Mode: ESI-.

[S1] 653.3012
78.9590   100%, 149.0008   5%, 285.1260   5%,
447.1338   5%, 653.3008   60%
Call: Tentative composition C33H51O9P2-. (p = 0.64). Collision energy 27.5.
Assigned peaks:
  78.9590 = O3P-
  149.0008 = C4H6O4P-
  653.3008 = C33H51O9P2- (precursor)

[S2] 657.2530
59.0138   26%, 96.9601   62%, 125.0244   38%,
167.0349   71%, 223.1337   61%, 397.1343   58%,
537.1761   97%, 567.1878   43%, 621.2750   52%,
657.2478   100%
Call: Small ions: 125.0244 C6H5O3-, 59.0138 C2H3O2-. Collision energy 27.5.

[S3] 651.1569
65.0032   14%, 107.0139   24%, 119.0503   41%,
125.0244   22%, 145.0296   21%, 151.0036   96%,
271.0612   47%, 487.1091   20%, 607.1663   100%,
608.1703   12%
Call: C29H31O17-; most likely C29H32O17 as [M-H]-. No structure assigned. Likely class: Flavonoids. (p = 0.98). Collision energy 27.5.
Assigned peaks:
  65.0032 = C4HO-
  119.0503 = C8H7O-
  125.0244 = C6H5O3-
  145.0296 = C9H5O2-
  271.0612 = C15H11O5-

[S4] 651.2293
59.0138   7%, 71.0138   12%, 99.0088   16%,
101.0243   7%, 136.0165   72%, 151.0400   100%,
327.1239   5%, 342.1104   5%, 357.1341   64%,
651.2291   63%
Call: [M-H]- of C31H40O15; a weak lead is COc1cc(C2OCC3C(c4ccc(OC5OC(CO)C(O)C(O)C5OC5OCC(O)(CO)C5O)c(OC)c4)OCC23)ccc1O or something close to it. (p = 0.52). Collision energy 27.5.
Chance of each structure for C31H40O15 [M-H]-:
  COc1cc(C2OCC3C(c4ccc(OC5OC(CO)C(O)C(O)C5OC5OCC(O)(CO)C5O)c(OC)c4)OCC23)ccc1O (26%)
  none of these (74%)
Assigned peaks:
  59.0138 = C2H3O2-
  71.0138 = C3H3O2-
  99.0088 = C4H3O3-
  101.0243 = C4H5O3-
  136.0165 = C7H4O3-•
  151.0400 = C8H7O3-
  327.1239 = C19H19O5-
  651.2291 = C31H39O15- (precursor)

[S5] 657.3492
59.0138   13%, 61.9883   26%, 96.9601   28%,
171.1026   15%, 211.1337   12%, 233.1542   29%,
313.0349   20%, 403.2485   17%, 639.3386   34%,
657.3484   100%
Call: Tentative composition C33H53O13-. Collision energy 27.5.

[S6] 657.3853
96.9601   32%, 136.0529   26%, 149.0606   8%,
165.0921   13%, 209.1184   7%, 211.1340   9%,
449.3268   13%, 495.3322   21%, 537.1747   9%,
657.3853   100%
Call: Tentative composition C34H57O12-. Collision energy 27.5.

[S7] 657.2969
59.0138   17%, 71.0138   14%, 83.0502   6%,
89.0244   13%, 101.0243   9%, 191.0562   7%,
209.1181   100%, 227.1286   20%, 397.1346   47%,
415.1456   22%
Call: Formula candidates: C33H45N4O8S- 0.10. Small ions: 101.0243 C4H5O3-, 89.0244 C3H5O3-, 83.0502 C5H7O-, 71.0138 C3H3O2-, 59.0138 C2H3O2-. Collision energy 27.5.

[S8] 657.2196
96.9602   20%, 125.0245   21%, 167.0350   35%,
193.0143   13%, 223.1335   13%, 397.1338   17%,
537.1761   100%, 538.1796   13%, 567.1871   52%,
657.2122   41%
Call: C33H37O14-; most likely C33H38O14 as [M-H]-. No structure assigned. Collision energy 27.5.

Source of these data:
Species named by the depositors: Broussonetia papyrifera
Acquired on: Q Exactive
Dataset: Reference metabolome of Broussonetia papyrifera, several tissues, redundant spectra removed
